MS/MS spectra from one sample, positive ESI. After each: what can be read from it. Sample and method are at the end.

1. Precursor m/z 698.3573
MAIN PEAKS (>10%) | 87.0436 [C4H7O2+]; 89.0592 [C4H9O2+]; 113.0593 [C6H9O2+]; 133.0856 [C6H13O3+]; 149.0228 [C8H5O3+]; 193.0491 [C10H9O4+]
OTHER PEAKS (<10%) | 131.0689; 524.0664
ID: Ion C31H56NO16+, likely [M+NH4]+ of C31H52O16; structure open. Likely class: Benzene and substituted derivatives. Observed at 10.7 min.

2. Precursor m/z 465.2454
MAIN PEAKS (>10%) | 149.0230 [C8H5O3+]; 193.0492 [C10H9O4+]; 465.2452 [C23H38NaO8+ precursor]
OTHER PEAKS (<10%) | 69.0691 [C5H9+]; 98.0953; 99.0068 [C4H3O3+]; 127.0357 [C4H8NaO3+]; 143.0338 [C6H7O4+]; 207.0623 [C9H12NaO4+]; 217.0856 [C13H13O3+]; 237.0746 [C12H13O5+]; 261.1111; 279.1193 [C13H20NaO5+ (loss of C10H18O3)]; 281.1010 [C14H17O6+ (loss of C9H21NaO2)]; 323.1464 [C15H24NaO6+ (loss of C8H14O2)]; 335.0746; 337.1586; 379.1003
ID: Ion formula probably C23H38NaO8+. Observed at 12.7 min.

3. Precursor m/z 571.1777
MAIN PEAKS (>10%) | 149.0234 [C8H5O3+]; 513.1362 [C24H26NaO11+ (loss of C3H6O)]; 571.1766 [C27H32NaO12+ precursor]
OTHER PEAKS (<10%) | 58.9225; 67.8930; 80.0920; 96.1172; 136.1128; 137.0960 [C9H13O+]; 159.1167 [C12H15+]; 193.0491 [C10H9O4+]; 224.8165; 240.0568; 243.2290; 388.7949; 438.1536
ID: Ion formula probably C27H32NaO12+. Observed at 12.8 min.

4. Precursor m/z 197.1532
MAIN PEAKS (>10%) | 56.9645; 57.0696 [C4H9+ (loss of C8H12O2)]; 95.0852 [C7H11+ (loss of C5H10O2)]; 121.0168; 123.0802 [C8H11O+ (loss of C4H10O)]; 137.1322 [C10H17+ (loss of C2H4O2)]; 141.0908 [C8H13O2+ (loss of C4H8)]; 151.1479 [C11H19+ (loss of CH2O2)]; 155.1429 [C10H19O+ (loss of C2H2O)]; 179.1063; 185.0386; 187.0539; 191.0485; 197.1529 [C12H21O2+ precursor]
OTHER PEAKS (<10%) | 109.1009 [C8H13+ (loss of C4H8O2)]; 139.0278; 169.1007; 182.1092
ID: Ion C12H21O2+, likely [M+H]+ of C12H20O2; structure open. Observed at 15.6 min.

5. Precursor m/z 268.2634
MAIN PEAKS (>10%) | 268.2633 [C17H34NO+ precursor]
OTHER PEAKS (<10%) | 71.0849 [C5H11+ (loss of C12H23NO)]; 95.0853 [C7H11+ (loss of C10H23NO)]; 109.1004 [C8H13+ (loss of C9H21NO)]; 123.1157 [C9H15+ (loss of C8H19NO)]; 211.2053 [C14H27O+ (loss of C3H7N)]; 212.1064
ID: Ion formula probably C17H34NO+. Observed at 16.2 min.

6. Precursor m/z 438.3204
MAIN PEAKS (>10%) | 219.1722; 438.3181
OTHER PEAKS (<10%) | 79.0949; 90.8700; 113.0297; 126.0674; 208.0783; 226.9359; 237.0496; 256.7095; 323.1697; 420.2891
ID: Ion formula probably C25H44NO5+. This ion alone may not settle the call. Observed at 20.7 min.

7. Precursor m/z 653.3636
MAIN PEAKS (>10%) | 121.0642 [C8H9O+]; 124.9995 [C2H6O4P+]; 169.0254 [C4H10O5P+]; 247.2051 [C17H27O+]
OTHER PEAKS (<10%) | 71.0849 [C5H11+]; 85.1000 [C6H13+]; 89.0589 [C4H9O2+]; 93.0687 [C7H9+]; 98.9833 [H4O4P+]; 133.0843; 147.0786; 149.0952 [C10H13O+]; 165.0892; 173.8367; 185.0285 [C4H9O8+]; 213.0500; 257.0786 [C8H18O7P+]; 445.1846
ID: Tentatively CCCCCCCCCc1ccc(OCCOCCOCCOCCOCCOCCOCCOCCOP(=O)(O)O)cc1 or a related isomer (C31H57O12P, [M+H]+). Observed at 21.0 min.
Chance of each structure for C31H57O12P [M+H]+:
0.34 CCCCCCCCCc1ccc(OCCOCCOCCOCCOCCOCCOCCOCCOP(=O)(O)O)cc1
0.10 CCCCCCCCCc1ccccc1OCCOCCOCCOCCOCCOCCOCCOCCOP(=O)(O)O
0.56 none of these

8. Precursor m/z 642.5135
MAIN PEAKS (>10%) | 57.0694 [C4H9+]; 71.0849 [C5H11+]; 85.1004 [C6H13+]; 89.0594 [C4H9O2+]; 133.0858 [C6H13O3+]; 177.1106
OTHER PEAKS (<10%) | 60.0165; 72.8790; 73.0642 [C4H9O+]; 117.0893; 222.7590; 235.9890; 350.3295; 437.9175; 451.3333; 539.5967; 578.0020
ID: Tentatively CCCCCCCCCCCCCCCOCCOCCOCCOCCOCCOCCOCCOCCOCCO or a related isomer (C33H68O10, [M+NH4]+). Likely class: Organooxygen compounds. Observed at 21.2 min.
Chance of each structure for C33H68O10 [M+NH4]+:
0.57 CCCCCCCCCCCCCCCOCCOCCOCCOCCOCCOCCOCCOCCOCCO
0.43 none of these

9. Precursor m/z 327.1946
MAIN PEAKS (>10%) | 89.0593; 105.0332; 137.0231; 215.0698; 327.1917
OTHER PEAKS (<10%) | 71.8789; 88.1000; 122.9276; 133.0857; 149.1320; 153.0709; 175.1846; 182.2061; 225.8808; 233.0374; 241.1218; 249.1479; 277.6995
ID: Tentative formulas, best first: C21H27O3+ (score 0.84, explains 66%). Under C21H27O3+: peaks explained: 249.1479 C15H21O3+, 215.0698 C13H11O3+, 137.0231 C7H5O3+, 105.0332 C7H5O+. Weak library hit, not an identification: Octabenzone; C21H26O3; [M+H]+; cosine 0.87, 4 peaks. Observed at 21.5 min.

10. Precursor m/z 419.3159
MAIN PEAKS (>10%) | 71.0854 [C5H11+]; 85.1009 [C6H13+]; 149.0232 [C8H5O3+]
OTHER PEAKS (<10%) | 54.9800; 57.0697 [C4H9+]; 60.0338; 73.0209; 89.0005; 91.8967; 125.1683; 152.8097; 239.0088; 244.1205; 251.0466; 344.3890; 385.1552; 412.8234
ID: Ion C26H43O4+, likely [M+H]+ of C26H42O4; structure open. A better scan would help confirm this. Observed at 22.5 min.
Chance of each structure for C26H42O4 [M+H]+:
0.16 Diisononyl phthalate, CC(C)CCCCCCOC(=O)c1ccccc1C(=O)OCCCCCCC(C)C
0.05 Maxacalcitol, C=C1C(=CC=C2CCCC3(C)C2CCC3C(C)OCCC(C)(C)O)CC(O)CC1O
0.04 Octyl decyl phthalate, CCCCCCCCCCOC(=O)c1ccccc1C(=O)OCCCCCCCC
0.03 Dinonyl phthalate, CCCCCCCCCOC(=O)c1ccccc1C(=O)OCCCCCCCCC
0.72 none of these

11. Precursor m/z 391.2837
MAIN PEAKS (>10%) | 140.0148; 149.0231 [C8H5O3+]
OTHER PEAKS (<10%) | 53.9918; 57.0237; 70.0708; 79.0550; 79.9366; 101.1124; 115.1233; 164.9905; 207.7700; 265.1017; 296.9583
ID: Tentatively Dioctyl Phthalate, CCCCCCCCOC(=O)c1ccccc1C(=O)OCCCCCCCC or a related isomer (C24H38O4, [M+H]+). Likely class: Benzene and substituted derivatives. Observed at 24.2 min.
Chance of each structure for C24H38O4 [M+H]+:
0.06 Dioctyl Phthalate, CCCCCCCCOC(=O)c1ccccc1C(=O)OCCCCCCCC
0.05 Diisooctyl phthalate, CC(C)CCCCCOC(=O)c1ccccc1C(=O)OCCCCCC(C)C
0.04 Di-n-2-propylpentylphthalate, CCCC(CCC)COC(=O)c1ccccc1C(=O)OCC(CCC)CCC
0.85 none of these

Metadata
Source given for the study: environmental samples
MS platform: Q Exactive
Preparation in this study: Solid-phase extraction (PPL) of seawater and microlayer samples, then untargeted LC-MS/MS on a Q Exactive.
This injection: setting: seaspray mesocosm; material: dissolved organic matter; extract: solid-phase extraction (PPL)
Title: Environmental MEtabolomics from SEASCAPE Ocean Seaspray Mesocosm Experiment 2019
